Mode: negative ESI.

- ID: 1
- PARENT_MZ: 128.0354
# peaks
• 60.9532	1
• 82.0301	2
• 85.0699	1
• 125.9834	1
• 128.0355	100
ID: Ion formula C5H6NO3-; adduct and structure open. tR 673 s. Energy setting: 40.

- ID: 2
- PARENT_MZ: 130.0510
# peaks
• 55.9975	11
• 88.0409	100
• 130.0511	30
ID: Ion formula C5H8NO3-; adduct and structure open. This scan alone may not settle the call. Estimated probability 0.96. The spectrum may be mixed. tR 701 s. Energy setting: 40.
Peak assignments: 88.0409 C3H6NO2- loss of C2H2O; 130.0511 C5H8NO3- precursor

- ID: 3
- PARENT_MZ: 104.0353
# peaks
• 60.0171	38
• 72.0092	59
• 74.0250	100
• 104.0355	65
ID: Likely SERINE, NC(CO)C(=O)O (C3H7NO3, [M-H]-). Estimated probability 0.88. tR 701 s. Energy setting: 40.
Peak assignments: 72.0092 C2H2NO2- loss of CH4O; 74.0250 C2H4NO2- glycinate; 104.0355 C3H6NO3- precursor
Ranked candidates for C3H7NO3 [M-H]-: SERINE, NC(CO)C(=O)O 0.88; other 0.12

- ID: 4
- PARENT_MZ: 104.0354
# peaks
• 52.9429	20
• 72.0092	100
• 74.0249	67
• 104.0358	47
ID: Ion formula probably C3H6NO3-. Estimated probability 0.84. tR 724 s. Energy setting: 40.
Peak assignments: 72.0092 C2H2NO2- loss of CH4O; 74.0249 C2H4NO2- loss of CH2O; 104.0358 C3H6NO3- precursor
Ranked candidates for C3H7NO3 [M-H]-: SERINE, NC(CO)C(=O)O 0.21; 2,3-dihydroxypropanamide, NC(=O)C(O)CO 0.04; other 0.75

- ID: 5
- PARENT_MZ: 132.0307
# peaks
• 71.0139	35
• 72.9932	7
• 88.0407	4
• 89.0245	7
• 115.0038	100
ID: Precursor loses NH3 to 115.0038. Low-mass fragments fit 115.0038 C4H3O4-, 89.0245 C3H5O3-, 72.9932 C2HO3-, 71.0139 C3H3O2-. The spectrum may be mixed. tR 727 s. Energy setting: 40.

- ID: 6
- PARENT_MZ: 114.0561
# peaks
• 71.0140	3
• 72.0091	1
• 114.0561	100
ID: Ion C5H8NO2-, likely [M-H]- of C5H9NO2; structure open. Estimated probability 0.71. tR 732 s. Energy setting: 40.
Peak assignments: 71.0140 C3H3O2- loss of C2H5N; 72.0091 C2H2NO2- loss of C3H6; 114.0561 C5H8NO2- precursor

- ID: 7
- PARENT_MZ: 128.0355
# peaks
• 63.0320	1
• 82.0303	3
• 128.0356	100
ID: Ion formula C5H6NO3-; adduct and structure open. This scan alone may not settle the call. Estimated probability 0.98. tR 740 s. Energy setting: 40.
Peak assignments: 82.0303 C4H4NO- loss of CH2O2; 128.0356 C5H6NO3- precursor

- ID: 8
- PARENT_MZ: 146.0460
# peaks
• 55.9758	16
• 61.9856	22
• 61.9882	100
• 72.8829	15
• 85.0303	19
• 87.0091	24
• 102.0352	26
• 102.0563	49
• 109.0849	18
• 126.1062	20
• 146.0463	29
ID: Ion formula probably C5H8NO4-. Estimated probability 0.82. The spectrum may be mixed. tR 752 s. Energy setting: 40.
Peak assignments: 85.0303 C4H5O2- loss of CH3NO2; 87.0091 C3H3O3- loss of C2H5NO; 102.0563 C4H8NO2- loss of CO2; 146.0463 C5H8NO4- precursor

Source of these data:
Source: Mus musculus
Instrument: Thermo Q Exactive Orbitrap
Study design: Tests whether myeloid arginase-1 activity drives arginine depletion in the pancreatic tumor microenvironment. Orthotopic pancreatic tumors were grown in myeloid Arg1 knockout mice versus floxed controls, or in mice given the arginase inhibitor CB-1158 versus vehicle. Amino acids in tumor interstitial fluid were measured.
Run details: time: 2 hours after treatment; material: tumor interstitial fluid (pancreatic ductal adenocarcinoma); treatment: vehicle (saline, oral gavage); chromatography: HILIC; XBridge Amide (100 x 4.6mm,3.5um)
Data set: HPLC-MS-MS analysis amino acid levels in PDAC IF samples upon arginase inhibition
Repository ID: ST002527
